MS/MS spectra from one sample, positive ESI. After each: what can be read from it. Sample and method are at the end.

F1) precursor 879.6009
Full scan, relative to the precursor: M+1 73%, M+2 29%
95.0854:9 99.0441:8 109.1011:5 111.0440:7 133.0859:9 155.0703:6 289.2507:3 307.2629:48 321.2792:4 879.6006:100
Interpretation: Fragments with one fitting formula: 155.0703 C8H11O3+, 133.0859 C6H13O3+, 111.0440 C6H7O2+, 109.1011 C8H13+, 99.0441 C5H7O2+, 95.0854 C7H11+. Possible markers: 133.0859 (polyethylene glycol unit). No formula scored well. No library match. RT = 7.2 min Energy setting: 30.

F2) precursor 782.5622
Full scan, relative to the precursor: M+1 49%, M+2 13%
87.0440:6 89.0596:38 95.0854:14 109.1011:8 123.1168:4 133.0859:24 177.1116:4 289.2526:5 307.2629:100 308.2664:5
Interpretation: Ion C40H80NO13+, likely [M+NH4]+ of C40H76O13; structure open. (p = 0.78). RT = 7.2 min Energy setting: 30.
Candidates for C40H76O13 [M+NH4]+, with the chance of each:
- CCCCCC=CCC=CCCCCCCCC(=O)OCCOCCOCCOCCOCCOCCOCCOCCOCCOCCOCCO (in silico) 0.20
- something else 0.80
Peak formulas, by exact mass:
- 87.0440 C4H7O2+
- 89.0596 C4H9O2+
- 95.0854 C7H11+
- 109.1011 C8H13+
- 133.0859 C6H13O3+
- 177.1116 C8H17O4+
- 289.2526 C20H33O+
- 307.2629 C20H35O2+

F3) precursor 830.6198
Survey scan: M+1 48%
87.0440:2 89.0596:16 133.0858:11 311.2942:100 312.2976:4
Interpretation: [M+NH4]+ of C42H84O14; probably CCCCCCCCCCCCCCCCCC(=O)OCCOCCOCCOCCOCCOCCOCCOCCOCCOCCOCCOCCO or a near isomer. Class: Fatty Acyls. (p = 0.73). RT = 7.2 min Energy setting: 30.
Candidates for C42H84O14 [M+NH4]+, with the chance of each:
- CCCCCCCCCCCCCCCCCC(=O)OCCOCCOCCOCCOCCOCCOCCOCCOCCOCCOCCOCCO 0.73
- something else 0.27
Peak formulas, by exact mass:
- 89.0596 C4H9O2+
- 133.0858 C6H13O3+
- 311.2942 C20H39O2+

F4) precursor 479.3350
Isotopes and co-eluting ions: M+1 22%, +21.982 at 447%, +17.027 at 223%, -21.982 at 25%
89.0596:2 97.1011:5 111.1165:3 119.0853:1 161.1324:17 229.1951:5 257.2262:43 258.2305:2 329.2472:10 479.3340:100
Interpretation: Fragments with one fitting formula: 161.1324 C12H17+, 111.1165 C8H15+, 97.1011 C7H13+. No formula scored well. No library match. RT = 7.2 min Energy setting: 30.

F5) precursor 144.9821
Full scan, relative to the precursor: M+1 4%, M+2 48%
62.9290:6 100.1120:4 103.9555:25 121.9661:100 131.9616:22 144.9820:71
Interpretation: Reads as inorganic or metal-containing ion. (p = 0.80). RT = 7.2 min Energy setting: 30.

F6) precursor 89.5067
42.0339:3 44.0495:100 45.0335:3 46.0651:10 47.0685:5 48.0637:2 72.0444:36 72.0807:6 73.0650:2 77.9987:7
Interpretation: No formula scored well. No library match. RT = 7.2 min Energy setting: 30.

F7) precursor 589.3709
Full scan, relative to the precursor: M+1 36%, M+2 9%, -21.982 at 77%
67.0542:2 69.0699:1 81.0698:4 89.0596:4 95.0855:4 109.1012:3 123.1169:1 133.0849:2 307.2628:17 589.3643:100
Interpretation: Fragments with one fitting formula: 123.1169 C9H15+, 109.1012 C8H13+, 95.0855 C7H11+, 89.0596 C4H9O2+, 81.0698 C6H9+, 69.0699 C5H9+, 67.0542 C5H7+. Possible markers: 89.0596 (polyethylene glycol unit). No formula scored well. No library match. RT = 7.2 min Energy setting: 30.

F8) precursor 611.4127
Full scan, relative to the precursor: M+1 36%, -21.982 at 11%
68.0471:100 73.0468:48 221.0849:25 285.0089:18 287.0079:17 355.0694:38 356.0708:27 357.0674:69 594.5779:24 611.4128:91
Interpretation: No formula scored well. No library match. RT = 7.2 min Energy setting: 30.

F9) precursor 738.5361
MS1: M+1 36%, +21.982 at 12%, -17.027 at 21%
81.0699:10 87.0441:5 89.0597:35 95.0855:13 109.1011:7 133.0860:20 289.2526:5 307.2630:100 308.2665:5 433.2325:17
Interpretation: Tentatively CCCCCC=CCC=CCCCCCCCC(=O)OCCOCCOCCOCCOCCOCCOCCOCCOCCOCCO or a related isomer (C38H72O12, [M+NH4]+). (p = 0.64). RT = 7.2 min Energy setting: 30.
Candidates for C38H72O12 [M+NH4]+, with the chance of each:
- CCCCCC=CCC=CCCCCCCCC(=O)OCCOCCOCCOCCOCCOCCOCCOCCOCCOCCO 0.64
- something else 0.36
Peak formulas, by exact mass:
- 81.0699 C6H9+
- 87.0441 C4H7O2+
- 89.0597 C4H9O2+
- 95.0855 C7H11+
- 109.1011 C8H13+
- 133.0860 C6H13O3+
- 289.2526 C20H33O+
- 307.2630 C20H35O2+

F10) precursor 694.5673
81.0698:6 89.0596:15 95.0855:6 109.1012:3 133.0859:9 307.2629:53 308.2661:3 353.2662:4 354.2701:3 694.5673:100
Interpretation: Ion formula probably C40H78NaO7+. The selected precursor is its M+1 isotope peak. (p = 0.75) The spectrum may be mixed. RT = 7.2 min Energy setting: 30.

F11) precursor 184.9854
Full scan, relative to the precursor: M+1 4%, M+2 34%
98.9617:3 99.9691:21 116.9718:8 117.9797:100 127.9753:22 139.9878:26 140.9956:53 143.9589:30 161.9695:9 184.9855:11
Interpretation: Reads as inorganic or metal-containing ion. (p = 0.80). RT = 7.2 min Energy setting: 30.

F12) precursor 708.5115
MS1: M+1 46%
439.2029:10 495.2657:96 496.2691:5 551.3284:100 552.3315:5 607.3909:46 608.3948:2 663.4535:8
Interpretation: Ranked ion formulas (unconfirmed): C44H71NO4P+ (82% of fragment height). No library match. RT = 7.2 min Energy setting: 30.

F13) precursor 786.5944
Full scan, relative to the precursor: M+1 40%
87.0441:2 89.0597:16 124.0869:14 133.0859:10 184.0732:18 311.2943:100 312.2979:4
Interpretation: Tentatively CCCCCCCCCCCCCCCCCC(=O)OCCOCCOCCOCCOCCOCCOCCOCCOCCOCCOCCO or a related isomer (C40H80O13, [M+NH4]+). Class: Fatty Acyls. (p = 0.67). RT = 7.2 min Energy setting: 30.
Candidates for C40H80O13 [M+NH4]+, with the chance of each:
- CCCCCCCCCCCCCCCCCC(=O)OCCOCCOCCOCCOCCOCCOCCOCCOCCOCCOCCO 0.67
- something else 0.33
Peak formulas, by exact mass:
- 89.0597 C4H9O2+
- 133.0859 C6H13O3+
- 184.0732 C9H12O4+•
- 311.2943 C20H39O2+

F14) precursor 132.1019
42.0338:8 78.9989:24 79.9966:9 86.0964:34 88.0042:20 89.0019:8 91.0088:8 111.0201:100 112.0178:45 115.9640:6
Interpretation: Ion formula C6H14NO2+; adduct and structure open. Much of the strong signal is not assigned to this ion. The spectrum may be mixed. RT = 7.2 min Energy setting: 30.

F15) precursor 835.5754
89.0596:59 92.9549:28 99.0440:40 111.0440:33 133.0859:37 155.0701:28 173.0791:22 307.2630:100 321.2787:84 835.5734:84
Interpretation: Fragments with one fitting formula: 155.0701 C8H11O3+, 133.0859 C6H13O3+, 111.0440 C6H7O2+, 99.0440 C5H7O2+, 89.0596 C4H9O2+. Possible markers: 133.0859 (polyethylene glycol unit), 89.0596 (polyethylene glycol unit). No formula scored well. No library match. RT = 7.2 min Energy setting: 30.

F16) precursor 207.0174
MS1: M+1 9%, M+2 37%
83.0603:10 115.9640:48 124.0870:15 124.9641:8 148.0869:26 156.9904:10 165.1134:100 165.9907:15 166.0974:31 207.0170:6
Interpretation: Fragments with one fitting formula: 83.0603 C4H7N2+. No formula scored well. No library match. RT = 7.2 min Energy setting: 30.

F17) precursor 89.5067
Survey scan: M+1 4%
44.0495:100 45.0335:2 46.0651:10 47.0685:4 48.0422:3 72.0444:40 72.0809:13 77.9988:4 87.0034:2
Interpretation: No formula scored well. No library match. RT = 7.2 min Energy setting: 30.

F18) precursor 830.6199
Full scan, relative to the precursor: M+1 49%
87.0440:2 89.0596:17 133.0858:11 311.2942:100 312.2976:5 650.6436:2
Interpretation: [M+NH4]+ of C42H84O14; probably CCCCCCCCCCCCCCCCCC(=O)OCCOCCOCCOCCOCCOCCOCCOCCOCCOCCOCCOCCO or a near isomer. Class: Fatty Acyls. (p = 0.73). RT = 7.3 min Energy setting: 30.
Candidates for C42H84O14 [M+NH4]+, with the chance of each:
- CCCCCCCCCCCCCCCCCC(=O)OCCOCCOCCOCCOCCOCCOCCOCCOCCOCCOCCOCCO 0.73
- something else 0.27
Peak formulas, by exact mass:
- 89.0596 C4H9O2+
- 133.0858 C6H13O3+
- 311.2942 C20H39O2+

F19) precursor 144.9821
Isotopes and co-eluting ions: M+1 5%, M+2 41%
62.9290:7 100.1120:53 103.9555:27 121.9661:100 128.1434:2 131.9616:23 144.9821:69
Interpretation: Reads as inorganic or metal-containing ion. A better scan would help confirm this. (p = 0.78). RT = 7.3 min Energy setting: 30.

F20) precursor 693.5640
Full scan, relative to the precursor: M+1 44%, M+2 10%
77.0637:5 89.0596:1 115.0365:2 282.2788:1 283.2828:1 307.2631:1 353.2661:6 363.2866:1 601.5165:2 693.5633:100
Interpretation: Ion formula probably C40H78NaO7+. (p = 0.60). RT = 7.3 min Energy setting: 30.
Peak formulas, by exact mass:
- 115.0365 C3H8NaO3+
- 307.2631 C20H35O2+
- 353.2661 C19H38NaO4+
- 363.2866 C21H40NaO3+
- 601.5165 C37H70NaO4+ loss of C3H8O3
- 693.5633 C40H78NaO7+ (precursor)

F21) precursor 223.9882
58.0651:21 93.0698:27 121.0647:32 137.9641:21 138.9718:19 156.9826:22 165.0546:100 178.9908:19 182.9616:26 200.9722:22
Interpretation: Reads as iron adduct ion (FeC7H8N2O3+). (p = 0.90) The spectrum may be mixed. RT = 7.3 min Energy setting: 30.

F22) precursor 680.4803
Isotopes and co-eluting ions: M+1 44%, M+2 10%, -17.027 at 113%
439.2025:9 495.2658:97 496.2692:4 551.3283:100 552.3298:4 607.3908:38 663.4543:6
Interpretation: [M+NH4]+ of C42H63O4P; best candidate, uncertain: Tris(2,4-di-tert-butylphenyl)phosphate, CC(C)(C)c1ccc(OP(=O)(Oc2ccc(C(C)(C)C)cc2C(C)(C)C)Oc2ccc(C(C)(C)C)cc2C(C)(C)C)c(C(C)(C)C)c1. Class: Organic phosphoric acids and derivatives. (p = 0.63). RT = 7.3 min Energy setting: 30.
Candidates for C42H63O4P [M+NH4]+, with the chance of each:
- Tris(2,4-di-tert-butylphenyl)phosphate, CC(C)(C)c1ccc(OP(=O)(Oc2ccc(C(C)(C)C)cc2C(C)(C)C)Oc2ccc(C(C)(C)C)cc2C(C)(C)C)c(C(C)(C)C)c1 0.63
- something else 0.37
Peak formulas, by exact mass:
- 439.2025 C26H32O4P+
- 495.2658 C30H40O4P+
- 551.3283 C34H48O4P+
- 607.3908 C38H56O4P+ loss of C4H11N
- 663.4543 C42H64O4P+ loss of NH3

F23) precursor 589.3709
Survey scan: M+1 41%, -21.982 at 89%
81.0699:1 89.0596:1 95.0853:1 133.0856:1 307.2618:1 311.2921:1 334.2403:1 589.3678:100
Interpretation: Ion C32H54NaO8+, likely [M+Na]+ of C32H54O8; structure open. This ion alone may not settle the call. (p = 0.72). RT = 7.3 min Energy setting: 30.
Peak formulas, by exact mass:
- 81.0699 C6H9+
- 95.0853 C7H11+
- 589.3678 C32H54NaO8+ (precursor)

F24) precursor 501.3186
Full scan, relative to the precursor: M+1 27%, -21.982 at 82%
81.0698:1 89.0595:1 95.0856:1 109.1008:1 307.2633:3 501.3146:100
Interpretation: Ranked ion formulas (unconfirmed): C28H46NaO6+ (100% of fragment height). If right, neutral C28H46O6, [M+Na]+. Assuming C28H46NaO6+: fragment formulas: 307.2633 C20H35O2+, 109.1008 C8H13+, 95.0856 C7H11+, 81.0698 C6H9+. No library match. RT = 7.3 min Energy setting: 30.

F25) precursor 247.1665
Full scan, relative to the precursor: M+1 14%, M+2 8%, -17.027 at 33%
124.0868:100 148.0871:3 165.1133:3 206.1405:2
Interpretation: Ion formula probably C12H19N6+. (p = 0.74). RT = 7.3 min Energy setting: 30.
Peak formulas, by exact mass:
- 124.0868 C6H10N3+

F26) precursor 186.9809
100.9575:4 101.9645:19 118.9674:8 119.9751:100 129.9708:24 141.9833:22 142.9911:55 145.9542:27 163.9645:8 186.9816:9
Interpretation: Reads as inorganic or metal-containing ion. (p = 0.80). RT = 7.3 min Energy setting: 30.

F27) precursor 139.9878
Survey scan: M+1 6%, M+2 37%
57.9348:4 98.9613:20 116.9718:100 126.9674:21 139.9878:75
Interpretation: Reads as inorganic or metal-containing ion. (p = 0.80). RT = 7.3 min Energy setting: 30.

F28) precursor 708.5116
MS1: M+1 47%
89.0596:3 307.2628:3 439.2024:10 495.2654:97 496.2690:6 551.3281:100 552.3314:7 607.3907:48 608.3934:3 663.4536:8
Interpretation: Ranked ion formulas (unconfirmed): C44H71NO4P+ (81% of fragment height). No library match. RT = 7.3 min Energy setting: 30.

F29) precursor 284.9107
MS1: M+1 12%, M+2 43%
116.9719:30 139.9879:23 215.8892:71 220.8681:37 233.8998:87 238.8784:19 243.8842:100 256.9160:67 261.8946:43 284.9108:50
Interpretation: Reads as inorganic or metal-containing ion. (p = 0.80). RT = 7.3 min Energy setting: 30.

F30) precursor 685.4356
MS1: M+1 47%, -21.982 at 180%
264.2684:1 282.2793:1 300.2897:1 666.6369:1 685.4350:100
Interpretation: Ion formula C42H63NaO4P+; adduct and structure open. This ion alone may not settle the call. RT = 7.3 min Energy setting: 30.

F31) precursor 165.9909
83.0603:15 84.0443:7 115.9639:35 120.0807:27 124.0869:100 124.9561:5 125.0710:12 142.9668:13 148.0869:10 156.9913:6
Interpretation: Reads as inorganic or metal-containing ion. A better scan would help confirm this. (p = 0.78). RT = 7.3 min Energy setting: 30.

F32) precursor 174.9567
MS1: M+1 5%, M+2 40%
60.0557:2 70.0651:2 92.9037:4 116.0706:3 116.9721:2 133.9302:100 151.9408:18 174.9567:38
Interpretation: Reads as inorganic or metal-containing ion. (p = 0.80). RT = 7.3 min Energy setting: 30.

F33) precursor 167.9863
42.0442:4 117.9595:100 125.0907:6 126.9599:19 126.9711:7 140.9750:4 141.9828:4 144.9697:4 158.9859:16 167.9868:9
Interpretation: Reads as inorganic or metal-containing ion. (p = 0.80). RT = 7.3 min Energy setting: 30.

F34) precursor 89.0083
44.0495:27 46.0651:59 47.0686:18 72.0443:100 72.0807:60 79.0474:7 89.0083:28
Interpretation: No formula scored well. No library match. RT = 7.3 min Energy setting: 30.

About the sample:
Species: Lacticaseibacillus casei
Instrument: Thermo Orbitrap Exploris 120
This injection: genotype: evolved strain; material: bacterial cells; dose: 1.5 mM; method: positive ion mode, reversed phase; medium: MRS; treatment: hydrogen peroxide oxidative stress; time: 2 hours
Dataset: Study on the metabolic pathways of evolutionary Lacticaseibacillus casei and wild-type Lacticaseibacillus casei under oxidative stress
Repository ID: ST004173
